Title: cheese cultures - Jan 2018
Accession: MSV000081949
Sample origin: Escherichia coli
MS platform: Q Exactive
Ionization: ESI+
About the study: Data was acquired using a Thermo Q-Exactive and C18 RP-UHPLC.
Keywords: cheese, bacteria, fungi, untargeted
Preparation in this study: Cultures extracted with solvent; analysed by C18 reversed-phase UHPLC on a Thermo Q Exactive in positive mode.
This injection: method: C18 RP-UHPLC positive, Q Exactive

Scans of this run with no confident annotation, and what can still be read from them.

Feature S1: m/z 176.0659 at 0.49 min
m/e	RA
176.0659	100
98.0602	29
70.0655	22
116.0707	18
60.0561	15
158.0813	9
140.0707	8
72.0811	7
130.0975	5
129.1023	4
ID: Small ions: 98.0602 C5H8NO+. Candidate ion formulas, none certain: C5H10N3O4+ (58% of fragment height). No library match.

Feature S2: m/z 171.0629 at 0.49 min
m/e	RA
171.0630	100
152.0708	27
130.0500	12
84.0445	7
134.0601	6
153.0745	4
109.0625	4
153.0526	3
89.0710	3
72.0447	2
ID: Ion formula probably C6H12NaO4+. This spectrum alone may not be enough to confirm it.

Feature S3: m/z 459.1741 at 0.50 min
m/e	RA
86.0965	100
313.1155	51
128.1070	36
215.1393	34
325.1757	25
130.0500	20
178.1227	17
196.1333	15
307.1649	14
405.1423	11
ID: Neutral losses: 3 H2O to 405.1423, C6H10O4 to 313.1155. Small ions: 130.0500 C5H8NO3+, 128.1070 C7H14NO+, 86.0965 C5H12N+. Commonly read as 86.0965 (leucine or isoleucine immonium), though other structures fit. Candidate ion formulas, none certain: C21H28N2NaO8+ (97% of fragment height). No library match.

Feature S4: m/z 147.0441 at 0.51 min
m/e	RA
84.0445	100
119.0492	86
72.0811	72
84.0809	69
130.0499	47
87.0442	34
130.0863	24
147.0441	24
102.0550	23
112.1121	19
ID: Neutral losses: CO to 119.0492. Small ions: 84.0809 C5H10N+, 84.0445 C4H6NO+, 72.0811 C4H10N+. Commonly read as 84.0809 (lysine or pipecolate immonium), 84.0445 (glutamate or glutamine fragment), though other structures fit. Formula: undetermined. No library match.

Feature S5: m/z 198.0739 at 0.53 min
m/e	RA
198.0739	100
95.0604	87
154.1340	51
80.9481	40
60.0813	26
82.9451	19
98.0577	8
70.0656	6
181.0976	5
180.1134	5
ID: Ion formula probably C7H13NNaO4+. This spectrum alone may not be enough to confirm it. Much of the strong signal is not assigned to this ion.

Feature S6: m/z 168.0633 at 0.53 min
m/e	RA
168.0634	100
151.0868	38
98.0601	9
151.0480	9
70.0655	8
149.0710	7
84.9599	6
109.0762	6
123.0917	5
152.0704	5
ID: Composition C6H11NNaO3+; not identified further. This ion alone may not settle the call.

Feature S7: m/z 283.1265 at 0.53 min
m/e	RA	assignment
283.1263	100	C11H20N2NaO5+ precursor
154.0475	14	C5H9NNaO3+
135.0417	13	C6H8NaO2+
153.0522	13	C6H10NaO3+
152.0568	9
153.0637	7	C5H10N2NaO2+
238.1052	6	C10H17NNaO4+ loss of CH3NO
164.9311	5
171.0740	5	C5H12N2NaO3+
136.0370	4	C5H7NNaO2+
ID: [M+Na]+ of C11H20N2O5, probably CC(=CC(=O)N(O)CCCC(N)C(=O)O)CCO. Class: Carboxylic acids and derivatives.
Ranked candidates for C11H20N2O5 [M+Na]+: CC(=CC(=O)N(O)CCCC(N)C(=O)O)CCO 70%; none of these 30%

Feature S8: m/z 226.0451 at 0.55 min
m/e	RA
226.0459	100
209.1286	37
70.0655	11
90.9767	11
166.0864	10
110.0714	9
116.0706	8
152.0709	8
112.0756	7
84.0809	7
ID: Formula: undetermined. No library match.

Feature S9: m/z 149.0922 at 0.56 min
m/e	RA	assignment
70.0655	100	C4H8N+ loss of CH5NO3
116.0706	60
86.0602	46	C4H8NO+ loss of CH5NO2
114.0551	44	C5H8NO2+ loss of H2O + NH3
131.0816	34	C5H11N2O2+ loss of H2O
68.0499	8	C4H6N+ loss of CH7NO3
84.0446	8	C4H6NO+ loss of CH7NO2
132.0656	7	C5H10NO3+ loss of NH3
94.0652	4
104.0528	4
ID: [M+H]+ of C5H12N2O3; best candidate, uncertain: NC(CCCNO)C(=O)O.
Ranked candidates for C5H12N2O3 [M+H]+: NC(CCCNO)C(=O)O 64%; none of these 36%

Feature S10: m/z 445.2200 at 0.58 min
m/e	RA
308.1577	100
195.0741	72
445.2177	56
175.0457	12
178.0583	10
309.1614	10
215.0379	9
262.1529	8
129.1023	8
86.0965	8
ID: Small ions: 129.1023 C6H13N2O+, 86.0965 C5H12N+. Formula: undetermined. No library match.

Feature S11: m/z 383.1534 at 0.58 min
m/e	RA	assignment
383.1546	100	C14H24N4NaO7+ precursor
284.0852	96	C9H15N3NaO6+ loss of C5H9NO
110.0714	88	C5H8N3+
268.1267	50	C10H19N3NaO4+
169.0585	39	C5H10N2NaO3+
271.1037	34	C10H15N4O5+
166.0614	32	C7H8N3O2+
251.1504	32	C12H19N4O2+
151.0480	18	C5H8N2NaO2+
234.1238	17	C12H16N3O2+
ID: C14H24N4NaO7+; most likely C14H24N4O7 as [M+Na]+. No structure assigned. This ion alone may not settle the call.

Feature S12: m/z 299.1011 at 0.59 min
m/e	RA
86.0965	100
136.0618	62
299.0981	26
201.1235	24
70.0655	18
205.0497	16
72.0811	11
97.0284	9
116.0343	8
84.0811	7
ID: Neutral losses: H3PO4 to 201.1235. Small ions: 136.0618 C5H6N5+, 116.0343 C4H6NO3+, 97.0284 C5H5O2+, 86.0965 C5H12N+, 84.0811 C5H10N+, 72.0811 C4H10N+, 70.0655 C4H8N+. Commonly read as 136.0618 (protonated adenine), 86.0965 (leucine or isoleucine immonium), 70.0655 (proline immonium), though other structures fit. Formula: undetermined. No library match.

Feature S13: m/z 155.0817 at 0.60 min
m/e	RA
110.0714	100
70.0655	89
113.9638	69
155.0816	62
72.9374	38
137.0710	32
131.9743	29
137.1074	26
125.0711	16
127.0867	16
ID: C7H11N2O2+; most likely C7H10N2O2 as [M+H]+. No structure assigned.

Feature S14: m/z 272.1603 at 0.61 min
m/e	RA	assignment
127.0866	100	C6H11N2O+
70.0655	77	C4H8N+
155.0816	53	C7H11N2O2+
215.1393	21	C10H19N2O3+ loss of C2H3NO
272.1599	8	C12H22N3O4+ precursor
214.0063	6
110.0713	6	C5H8N3+
72.0811	6	C4H10N+
255.1339	4
128.0903	3
ID: Tentatively Gly-Pro-Val, CC(C)C(NC(=O)C1CCCN1C(=O)CN)C(=O)O or a related isomer (C12H21N3O4, [M+H]+).
Ranked candidates for C12H21N3O4 [M+H]+: Gly-Pro-Val, CC(C)C(NC(=O)C1CCCN1C(=O)CN)C(=O)O 68%; none of these 32%

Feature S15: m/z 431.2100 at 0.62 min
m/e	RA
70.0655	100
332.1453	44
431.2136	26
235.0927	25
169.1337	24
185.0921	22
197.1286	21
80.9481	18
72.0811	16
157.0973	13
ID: Small ions: 169.1337 C9H17N2O+, 157.0973 C7H13N2O2+, 72.0811 C4H10N+, 70.0655 C4H8N+. Commonly read as 70.0655 (proline immonium), though other structures fit. Formula: undetermined. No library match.

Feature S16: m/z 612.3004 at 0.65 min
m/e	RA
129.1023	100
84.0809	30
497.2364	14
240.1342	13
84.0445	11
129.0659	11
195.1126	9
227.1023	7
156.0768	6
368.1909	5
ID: Small ions: 156.0768 C6H10N3O2+, 129.1023 C6H13N2O+, 129.0659 C5H9N2O2+, 84.0809 C5H10N+, 84.0445 C4H6NO+. Commonly read as 84.0809 (lysine or pipecolate immonium), though other structures fit. Formula: undetermined. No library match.

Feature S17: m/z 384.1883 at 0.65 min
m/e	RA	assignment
110.0713	100	C5H8N3+
271.1035	46	C10H15N4O5+
166.0611	40	C7H8N3O2+
251.1501	40
234.1237	21	C12H16N3O2+
86.0965	14	C5H12N+
384.1878	12	C16H26N5O6+ precursor
253.0930	12	C10H13N4O4+
223.1554	10	C11H19N4O+
178.1339	8	C10H16N3+
ID: Tentatively CCC(C)C(N)C(=O)NC(Cc1cnc[nH]1)C(=O)NC(CC(=O)O)C(=O)O or a related isomer (C16H25N5O6, [M+H]+). Class: Polypeptides.
Ranked candidates for C16H25N5O6 [M+H]+: CCC(C)C(N)C(=O)NC(Cc1cnc[nH]1)C(=O)NC(CC(=O)O)C(=O)O 11%; CC(C)CC(N)C(=O)NC(Cc1cnc[nH]1)C(=O)NC(CC(=O)O)C(=O)O 3%; none of these 86%

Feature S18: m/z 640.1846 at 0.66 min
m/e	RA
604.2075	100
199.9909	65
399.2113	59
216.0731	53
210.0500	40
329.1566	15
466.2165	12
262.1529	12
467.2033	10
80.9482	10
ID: Neutral losses: HCl to 604.2075. Formula: undetermined. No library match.

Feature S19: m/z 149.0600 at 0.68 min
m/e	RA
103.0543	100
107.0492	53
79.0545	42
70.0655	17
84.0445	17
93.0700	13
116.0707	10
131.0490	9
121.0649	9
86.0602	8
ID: Neutral losses: C2H2O to 107.0492, CH2O2 to 103.0543. Small ions: 121.0649 C8H9O+, 107.0492 C7H7O+, 103.0543 C8H7+, 93.0700 C7H9+, 86.0602 C4H8NO+, 79.0545 C6H7+, 70.0655 C4H8N+. Commonly read as 70.0655 (proline immonium), though other structures fit. Formula: undetermined. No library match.

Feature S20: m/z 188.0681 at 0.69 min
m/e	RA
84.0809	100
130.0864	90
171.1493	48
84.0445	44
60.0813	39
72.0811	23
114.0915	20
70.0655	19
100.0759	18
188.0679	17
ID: Ion formula probably C9H11NNaO2+. This ion alone may not settle the call.

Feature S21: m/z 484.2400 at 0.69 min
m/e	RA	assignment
129.1023	100	C6H13N2O+
369.1774	65	C16H25N4O6+
227.1028	58	C10H15N2O4+
116.0706	56	C5H10NO2+
240.1344	52	C11H18N3O3+
222.1241	41	C11H16N3O2+
351.1672	37	C16H23N4O5+
84.0809	36	C5H10N+
70.0655	26	C4H8N+
484.2399	26	C21H34N5O8+ precursor
ID: C21H34N5O8+; most likely C21H33N5O8 as [M+H]+. No structure assigned.
Ranked candidates: NCCCCC(NC(=O)C1CCC(=O)N1)C(=O)NC(CCC(=O)O)C(=O)N1CCCC1C(=O)O as [M+H]+ (in silico) 7%; NCCCCC(NC(=O)C(N)CCC(=O)O)C(=O)NC(CCC(=O)O)C(=O)N1CCCC1C(=O)O as [M+H-H2O]+ (in silico) 5%; none of these 88%

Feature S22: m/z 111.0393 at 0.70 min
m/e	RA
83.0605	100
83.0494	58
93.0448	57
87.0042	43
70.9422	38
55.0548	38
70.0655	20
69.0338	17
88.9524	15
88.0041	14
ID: Formula: undetermined. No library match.

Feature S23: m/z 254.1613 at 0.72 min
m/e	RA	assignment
195.1129	100	C10H15N2O2+ loss of CH5N3
254.1613	98	C11H20N5O2+ precursor
194.1289	14	C10H16N3O+ loss of CH4N2O
167.1180	8	C9H15N2O+ loss of C2H5N3O
237.1347	6	C11H17N4O2+ loss of NH3
196.1165	5
125.0710	3
70.0654	3
98.0602	2
212.1392	1
ID: Tentatively Verpacamide A, NC(N)=NCCCC1NC(=O)C2CCCN2C1=O or a related isomer (C11H19N5O2, [M+H]+).
Ranked candidates for C11H19N5O2 [M+H]+: Verpacamide A, NC(N)=NCCCC1NC(=O)C2CCCN2C1=O 60%; none of these 40%

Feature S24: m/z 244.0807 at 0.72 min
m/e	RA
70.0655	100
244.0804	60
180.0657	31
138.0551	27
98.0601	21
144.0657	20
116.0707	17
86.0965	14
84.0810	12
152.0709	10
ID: Neutral losses: CH2O2 + H2O to 180.0657. Candidate ion formulas, none certain: C10H14NO6+ (71% of fragment height). Top candidate: [M+H]+ of C10H13NO6. Under C10H14NO6+: main product ions: 180.0657 C9H10NO3+, 152.0709 C8H10NO2+, 144.0657 C6H10NO3+, 138.0551 C7H8NO2+, 116.0707 C5H10NO2+, 98.0601 C5H8NO+, 84.0810 C5H10N+, 70.0655 C4H8N+. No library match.

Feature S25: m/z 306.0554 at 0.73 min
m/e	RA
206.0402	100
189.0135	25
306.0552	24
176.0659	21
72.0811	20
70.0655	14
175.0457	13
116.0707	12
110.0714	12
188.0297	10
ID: Small ions: 110.0714 C5H8N3+, 72.0811 C4H10N+, 70.0655 C4H8N+. Candidate ion formulas, none certain: C9H12N3O9+ (79% of fragment height). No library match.

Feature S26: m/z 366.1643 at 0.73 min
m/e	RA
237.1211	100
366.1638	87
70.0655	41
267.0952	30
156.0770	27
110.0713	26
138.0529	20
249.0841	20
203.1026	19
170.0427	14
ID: Neutral losses: C5H7NO3 to 237.1211. Small ions: 156.0770 C6H10N3O2+, 110.0713 C5H8N3+, 70.0655 C4H8N+. Commonly read as 110.0713 (histidine immonium), 70.0655 (proline immonium), though other structures fit. Formula: undetermined. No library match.

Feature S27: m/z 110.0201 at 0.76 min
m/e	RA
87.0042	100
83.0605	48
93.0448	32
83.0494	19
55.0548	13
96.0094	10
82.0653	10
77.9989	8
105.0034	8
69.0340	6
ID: Formula: undetermined. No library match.

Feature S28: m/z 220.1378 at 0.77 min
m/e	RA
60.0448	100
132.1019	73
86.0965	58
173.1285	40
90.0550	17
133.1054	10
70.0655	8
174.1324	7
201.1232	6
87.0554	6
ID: Tentatively Serylleucine, CC(C)CC(NC(=O)C(N)CO)C(=O)O or a related isomer (C9H18N2O4, [M+H]+). Class: Carboxylic acids and derivatives. The selected precursor is its M+1 isotope peak.

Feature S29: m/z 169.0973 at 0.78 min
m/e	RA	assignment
169.0972	100	C8H13N2O2+ precursor
70.0655	50	C4H8N+ loss of C4H5NO2
151.1230	35
98.0601	18	C5H8NO+ loss of C3H5NO
120.0808	11
152.0706	10	C8H10NO2+ loss of NH3
122.0878	9
141.1022	6	C7H13N2O+ loss of CO
146.9614	6
128.9509	6
ID: [M+H]+ of C8H12N2O2; best candidate, uncertain: Cyclo(-Ala-Pro), CC1N=C(O)C2CCCN2C1=O.
Ranked candidates for C8H12N2O2 [M+H]+: Cyclo(-Ala-Pro), CC1N=C(O)C2CCCN2C1=O 61%; none of these 39%

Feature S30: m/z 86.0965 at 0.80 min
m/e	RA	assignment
86.0965	100	C5H12N+ precursor
69.0702	54	C5H9+ loss of NH3
69.0338	22
57.0578	13
53.0027	9
57.0340	7
72.9374	6
58.0657	6	C3H8N+ loss of C2H4
75.0444	4
56.0500	3	C3H6N+ loss of C2H6
ID: C5H12N+; most likely C5H11N as [M+H]+. No structure assigned.
Ranked candidates for C5H11N [M+H]+: Piperidine, C1CCNCC1 8%; pentan-2-imine, CCCC(C)=N 4%; 2-Methylpyrrolidine, CC1CCCN1 3%; none of these 85%

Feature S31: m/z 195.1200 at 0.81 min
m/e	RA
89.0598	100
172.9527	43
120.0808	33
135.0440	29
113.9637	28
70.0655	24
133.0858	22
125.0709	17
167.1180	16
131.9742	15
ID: Small ions: 70.0655 C4H8N+. Commonly read as 70.0655 (proline immonium), though other structures fit. Formula: undetermined. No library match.

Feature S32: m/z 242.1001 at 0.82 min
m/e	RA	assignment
242.0995	100	C9H17NNaO5+ precursor
70.0655	81	C4H8N+
83.0605	41
110.0713	28
86.0966	23	C5H12N+
128.0318	22	C3H7NNaO3+
225.1598	14
84.0445	11	C4H6NO+
196.1445	11
224.0894	10	C9H15NNaO4+ loss of H2O
ID: [M+Na]+ of C9H17NO5; best candidate, uncertain: pantothenic acid, CC(C)(CO)C(O)C(=O)NCCC(=O)O. A better scan would help confirm this.
Ranked candidates for C9H17NO5 [M+Na]+: pantothenic acid, CC(C)(CO)C(O)C(=O)NCCC(=O)O 61%; none of these 39%

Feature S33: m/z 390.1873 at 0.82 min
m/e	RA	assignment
148.0605	100	C5H10NO4+
197.1284	68	C10H17N2O2+
86.0965	63	C5H12N+
215.1392	59	C10H19N2O3+
102.0550	42	C4H8NO2+
84.0445	33	C4H6NO+
130.0501	29	C5H8NO3+
164.9305	19
225.1228	18	C11H17N2O3+
70.0656	15	C4H8N+
ID: Tentatively Glu-Leu-Glu, CC(C)CC(NC(=O)C(N)CCC(=O)O)C(=O)NC(CCC(=O)O)C(=O)O or a related isomer (C16H27N3O8, [M+H]+). Class: Polypeptides.
Ranked candidates for C16H27N3O8 [M+H]+: Glu-Leu-Glu, CC(C)CC(NC(=O)C(N)CCC(=O)O)C(=O)NC(CCC(=O)O)C(=O)O 61%; Glu-Ile-Glu, CCC(C)C(NC(=O)C(N)CCC(=O)O)C(=O)NC(CCC(=O)O)C(=O)O 4%; none of these 35%

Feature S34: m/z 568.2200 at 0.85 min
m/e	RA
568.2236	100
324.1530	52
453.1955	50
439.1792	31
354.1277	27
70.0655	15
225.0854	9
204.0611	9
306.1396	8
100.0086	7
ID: Neutral losses: C5H7NO3 to 439.1792. Small ions: 70.0655 C4H8N+. Commonly read as 70.0655 (proline immonium), though other structures fit. Formula: undetermined. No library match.
